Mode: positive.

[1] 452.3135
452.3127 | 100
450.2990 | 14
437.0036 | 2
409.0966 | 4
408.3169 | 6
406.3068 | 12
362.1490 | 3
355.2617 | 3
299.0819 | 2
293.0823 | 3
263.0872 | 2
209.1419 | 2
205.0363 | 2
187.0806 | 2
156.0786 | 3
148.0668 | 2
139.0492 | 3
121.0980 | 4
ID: Neutral losses: CH2O2 to 406.3068. By mass alone: 139.0492 C6H7N2O2+. No formula scored well. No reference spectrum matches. tR 253 s.

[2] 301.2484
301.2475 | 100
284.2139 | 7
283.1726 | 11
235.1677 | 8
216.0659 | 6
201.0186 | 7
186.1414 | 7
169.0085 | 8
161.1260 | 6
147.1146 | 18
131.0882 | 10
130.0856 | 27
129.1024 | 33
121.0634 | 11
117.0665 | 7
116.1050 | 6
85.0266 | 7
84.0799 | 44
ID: Likely Lys-C10:0, CCCCCCCCCC(=O)NC(CCCCN)C(=O)O or a close isomer (C16H32N2O3, [M+H]+). tR 254 s.

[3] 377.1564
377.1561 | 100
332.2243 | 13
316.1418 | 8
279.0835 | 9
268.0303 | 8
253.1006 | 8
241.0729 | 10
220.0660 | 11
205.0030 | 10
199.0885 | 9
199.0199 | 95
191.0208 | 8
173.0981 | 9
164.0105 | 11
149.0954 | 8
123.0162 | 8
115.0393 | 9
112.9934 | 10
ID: Fragments: 199.0199 C6H8NaO6+, 149.0954 C10H13O+, 115.0393 C5H7O3+. Likely formula C18H26O7 ([M+Na]+, ion C18H26NaO7+). Estimated probability 0.70. tR 248 s.
Ranked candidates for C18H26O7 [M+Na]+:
Propofol .beta.-Glucuronide, CC(C)c1cccc(C(C)C)c1OC1OC(C(=O)O)C(O)C(O)C1O 0.39
other 0.61

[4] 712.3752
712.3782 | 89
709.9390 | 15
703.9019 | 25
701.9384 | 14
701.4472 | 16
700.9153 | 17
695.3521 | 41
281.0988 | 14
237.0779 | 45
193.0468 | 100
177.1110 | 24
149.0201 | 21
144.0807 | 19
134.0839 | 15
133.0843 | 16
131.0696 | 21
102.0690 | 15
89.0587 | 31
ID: By mass alone: 144.0807 C10H10N+, 131.0696 C6H11O3+, 89.0587 C4H9O2+. Possible markers: 89.0587 (polyethylene glycol unit). No formula scored well. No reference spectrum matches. tR 230 s.

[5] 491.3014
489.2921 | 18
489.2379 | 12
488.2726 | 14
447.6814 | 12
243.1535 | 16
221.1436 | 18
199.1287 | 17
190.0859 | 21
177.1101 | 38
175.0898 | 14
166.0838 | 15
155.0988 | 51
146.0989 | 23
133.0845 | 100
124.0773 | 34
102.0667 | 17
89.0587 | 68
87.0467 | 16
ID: Best ion formula, uncertain: C28H43O7+. A better scan would help confirm this. Some main peaks are unassigned, so the spectrum may be mixed. tR 234 s.

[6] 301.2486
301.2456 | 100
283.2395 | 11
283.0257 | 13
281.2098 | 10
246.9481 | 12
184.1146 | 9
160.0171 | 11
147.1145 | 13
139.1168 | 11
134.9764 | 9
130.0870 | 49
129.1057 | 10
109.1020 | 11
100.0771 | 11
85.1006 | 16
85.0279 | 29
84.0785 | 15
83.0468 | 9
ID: Best ion formula, uncertain: C16H33N2O3+. A better scan would help confirm this. tR 246 s.

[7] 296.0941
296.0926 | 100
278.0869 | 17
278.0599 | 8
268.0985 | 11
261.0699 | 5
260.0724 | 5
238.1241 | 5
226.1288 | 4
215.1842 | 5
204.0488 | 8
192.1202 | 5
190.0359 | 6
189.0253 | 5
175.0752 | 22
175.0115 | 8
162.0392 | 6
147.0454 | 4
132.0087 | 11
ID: Neutral losses: CO to 268.0985, 2 H2O to 260.0724. No formula scored well. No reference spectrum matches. tR 237 s.

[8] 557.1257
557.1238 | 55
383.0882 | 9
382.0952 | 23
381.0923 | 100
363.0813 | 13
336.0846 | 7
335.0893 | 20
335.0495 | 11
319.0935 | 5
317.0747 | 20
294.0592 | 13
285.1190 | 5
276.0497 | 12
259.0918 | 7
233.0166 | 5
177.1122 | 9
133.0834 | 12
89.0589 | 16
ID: Neutral losses: C6H8O6 to 381.0923. By mass alone: 89.0589 C4H9O2+. Possible markers: 89.0589 (polyethylene glycol unit). No formula scored well. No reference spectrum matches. tR 241 s.

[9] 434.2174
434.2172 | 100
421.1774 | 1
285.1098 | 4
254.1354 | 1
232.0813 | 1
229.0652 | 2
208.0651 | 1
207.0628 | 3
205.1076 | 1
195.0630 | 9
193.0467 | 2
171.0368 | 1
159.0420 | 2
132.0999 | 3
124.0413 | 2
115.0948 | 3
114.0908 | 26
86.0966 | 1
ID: Likely mycophenolate mofetil, COc1c(C)c2c(c(O)c1CC=C(C)CCC(=O)OCCN1CCOCC1)C(=O)OC2 or a close isomer (C23H31NO7, [M+H]+). A better scan would help confirm this. Estimated probability 0.89. tR 236 s.
Ranked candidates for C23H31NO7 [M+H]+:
mycophenolate mofetil, COc1c(C)c2c(c(O)c1CC=C(C)CCC(=O)OCCN1CCOCC1)C(=O)OC2 0.29
COc1c(O)c2c(c(C)c1CC=C(C)CCC(=O)OCCN1CCOCC1)COC2=O 0.16
COc1c(C)c2c(c(O)c1CC=C(C)CCC(=O)OCCN1CCOCC1)C(=O)CO2 0.06
COc1c(C)c2c(c(O)c1CC=C(C)CCC(=O)OC(C)N1CCOCC1)C(=O)OC2 0.05
other 0.44

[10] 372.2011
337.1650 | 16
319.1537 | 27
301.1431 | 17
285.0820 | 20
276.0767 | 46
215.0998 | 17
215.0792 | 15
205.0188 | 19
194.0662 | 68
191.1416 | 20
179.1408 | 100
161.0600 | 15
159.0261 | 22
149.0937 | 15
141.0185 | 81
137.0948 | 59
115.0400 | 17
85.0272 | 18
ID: Fragment formulas: 319.1537 C18H23O5+, 301.1431 C18H21O4+, 191.1416 C13H19O+, 137.0948 C9H13O+, 85.0272 C4H5O2+. Likely formula C18H26O7 ([M+NH4]+, ion C18H30NO7+). tR 249 s.

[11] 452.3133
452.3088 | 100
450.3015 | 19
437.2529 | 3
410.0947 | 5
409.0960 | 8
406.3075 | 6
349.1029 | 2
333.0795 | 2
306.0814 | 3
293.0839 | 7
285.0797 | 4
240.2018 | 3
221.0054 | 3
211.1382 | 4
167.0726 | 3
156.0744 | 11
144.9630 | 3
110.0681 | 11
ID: Neutral losses: CH2O2 to 406.3075. Best ion formula, uncertain: C27H43NNaO3+. This ion alone may not settle the call. tR 248 s.

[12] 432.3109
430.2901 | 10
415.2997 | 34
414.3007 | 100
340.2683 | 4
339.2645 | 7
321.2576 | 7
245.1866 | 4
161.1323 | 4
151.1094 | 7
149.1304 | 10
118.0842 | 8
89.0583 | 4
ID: Neutral losses: H2O to 414.3007. Composition C26H42NO4+; not identified further. tR 254 s.

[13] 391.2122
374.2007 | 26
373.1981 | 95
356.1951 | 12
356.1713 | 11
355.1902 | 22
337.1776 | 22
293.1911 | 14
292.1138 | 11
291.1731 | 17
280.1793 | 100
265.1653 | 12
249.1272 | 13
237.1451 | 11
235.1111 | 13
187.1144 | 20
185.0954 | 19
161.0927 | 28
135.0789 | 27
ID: Neutral losses: 2 H2O to 355.1902. Likely formula C22H30O6 ([M+H]+, ion C22H31O6+). Likely class: Steroids and steroid derivatives. A better scan would help confirm this. Estimated probability 0.86. tR 239 s.
Ranked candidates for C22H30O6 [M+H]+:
CC1CC2C(C(O)CC3(C)C2CCC3(O)C(=O)C(O)O)C2(C)C=CC(=O)C=C12 0.16
CC1(O)CC2C(C(O)CC3(C)C2CCC3(O)C(=O)CO)C2(C)C=CC(=O)C=C12 0.08
CC1CC2C(C(O)CC3(C)C2CC(O)C3(O)C(=O)CO)C2(C)C=CC(=O)C=C12 0.05
other 0.71

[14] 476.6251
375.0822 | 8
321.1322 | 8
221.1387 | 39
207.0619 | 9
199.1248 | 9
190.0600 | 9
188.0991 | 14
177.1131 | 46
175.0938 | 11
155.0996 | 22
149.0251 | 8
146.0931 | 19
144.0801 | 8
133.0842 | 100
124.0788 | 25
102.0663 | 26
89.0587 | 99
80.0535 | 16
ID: By mass alone: 144.0801 C10H10N+, 89.0587 C4H9O2+. Possible markers: 89.0587 (polyethylene glycol unit). No formula scored well. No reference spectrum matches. tR 233 s.

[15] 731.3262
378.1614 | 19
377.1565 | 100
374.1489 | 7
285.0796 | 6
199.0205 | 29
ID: Best ion formula, uncertain: C36H52NaO14+. Estimated probability 0.79. tR 250 s.

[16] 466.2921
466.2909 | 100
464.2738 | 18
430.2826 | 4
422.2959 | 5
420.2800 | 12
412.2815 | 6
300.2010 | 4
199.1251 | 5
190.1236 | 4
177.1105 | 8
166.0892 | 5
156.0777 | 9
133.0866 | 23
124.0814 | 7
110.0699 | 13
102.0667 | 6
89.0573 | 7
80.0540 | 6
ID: Composition C27H41NNaO4+; not identified further. This ion alone may not settle the call. tR 232 s.

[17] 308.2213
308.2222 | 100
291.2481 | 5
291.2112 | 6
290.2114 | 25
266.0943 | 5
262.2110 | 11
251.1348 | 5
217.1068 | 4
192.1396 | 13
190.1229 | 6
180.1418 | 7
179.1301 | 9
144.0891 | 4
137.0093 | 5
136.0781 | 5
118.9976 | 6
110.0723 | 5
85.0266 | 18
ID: Likely formula C18H29NO3 ([M+H]+, ion C18H30NO3+). tR 238 s.

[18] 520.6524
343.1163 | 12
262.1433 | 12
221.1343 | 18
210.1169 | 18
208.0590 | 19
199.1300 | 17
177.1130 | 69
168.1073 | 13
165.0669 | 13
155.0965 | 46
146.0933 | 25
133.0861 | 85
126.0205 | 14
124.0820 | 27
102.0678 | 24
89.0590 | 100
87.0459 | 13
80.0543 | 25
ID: By mass alone: 133.0861 C6H13O3+, 89.0590 C4H9O2+. Possible markers: 133.0861 (polyethylene glycol unit), 89.0590 (polyethylene glycol unit). No formula scored well. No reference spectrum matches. tR 237 s.

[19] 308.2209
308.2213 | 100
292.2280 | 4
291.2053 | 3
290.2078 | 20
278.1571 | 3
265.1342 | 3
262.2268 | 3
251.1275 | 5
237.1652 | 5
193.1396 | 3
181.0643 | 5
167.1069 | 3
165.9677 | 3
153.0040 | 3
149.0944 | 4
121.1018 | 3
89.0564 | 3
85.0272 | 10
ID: Best ion formula, uncertain: C18H30NO3+. tR 236 s.

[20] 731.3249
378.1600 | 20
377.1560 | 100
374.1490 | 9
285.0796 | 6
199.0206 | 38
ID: Fragment formulas: 285.0796 C9H17O10+, 199.0206 C6H8NaO6+. Best ion formula, uncertain: C36H52NaO14+. Estimated probability 0.79. tR 249 s.

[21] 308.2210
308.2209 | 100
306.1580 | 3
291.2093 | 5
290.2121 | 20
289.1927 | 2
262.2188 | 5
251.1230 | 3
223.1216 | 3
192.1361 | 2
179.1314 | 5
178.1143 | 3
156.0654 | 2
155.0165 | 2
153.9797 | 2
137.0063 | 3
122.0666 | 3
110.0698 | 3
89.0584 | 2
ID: Best ion formula, uncertain: C18H30NO3+. tR 243 s.

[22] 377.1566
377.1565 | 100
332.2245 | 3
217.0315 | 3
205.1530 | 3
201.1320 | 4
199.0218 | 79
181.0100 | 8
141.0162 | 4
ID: Best ion formula, uncertain: C18H26NaO7+. This ion alone may not settle the call. Estimated probability 0.71. tR 251 s.

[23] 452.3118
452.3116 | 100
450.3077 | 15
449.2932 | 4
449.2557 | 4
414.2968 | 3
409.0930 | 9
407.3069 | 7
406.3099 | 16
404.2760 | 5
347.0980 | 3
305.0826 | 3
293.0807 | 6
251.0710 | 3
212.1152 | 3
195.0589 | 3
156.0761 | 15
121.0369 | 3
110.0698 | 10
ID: Best ion formula, uncertain: C24H42N3O5+. A better scan would help confirm this. tR 252 s.

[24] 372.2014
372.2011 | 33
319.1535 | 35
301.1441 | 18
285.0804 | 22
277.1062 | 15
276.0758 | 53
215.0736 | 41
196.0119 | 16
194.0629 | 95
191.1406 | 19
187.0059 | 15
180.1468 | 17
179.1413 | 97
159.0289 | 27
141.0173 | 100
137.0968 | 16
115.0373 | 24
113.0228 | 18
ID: Likely formula C18H26O7 ([M+NH4]+, ion C18H30NO7+). tR 250 s.

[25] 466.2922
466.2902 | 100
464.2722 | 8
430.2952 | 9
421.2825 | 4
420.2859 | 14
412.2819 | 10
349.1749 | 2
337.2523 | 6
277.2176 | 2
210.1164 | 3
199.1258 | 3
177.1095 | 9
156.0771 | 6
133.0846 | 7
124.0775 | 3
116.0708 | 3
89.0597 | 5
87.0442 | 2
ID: Neutral losses: CH2O2 to 420.2859. Likely formula C27H41NO4 ([M+Na]+, ion C27H41NNaO4+). This ion alone may not settle the call. Estimated probability 0.71. tR 232 s.

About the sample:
Source: Homo sapiens
Instrument: maXis
Preparation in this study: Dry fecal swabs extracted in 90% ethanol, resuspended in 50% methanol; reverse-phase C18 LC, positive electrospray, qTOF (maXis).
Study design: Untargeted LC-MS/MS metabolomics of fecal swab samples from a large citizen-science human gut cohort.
Sample: material: feces; extract: 90% ethanol, resuspended in 50% methanol
Data set: AmericanGut3K dataset
MassIVE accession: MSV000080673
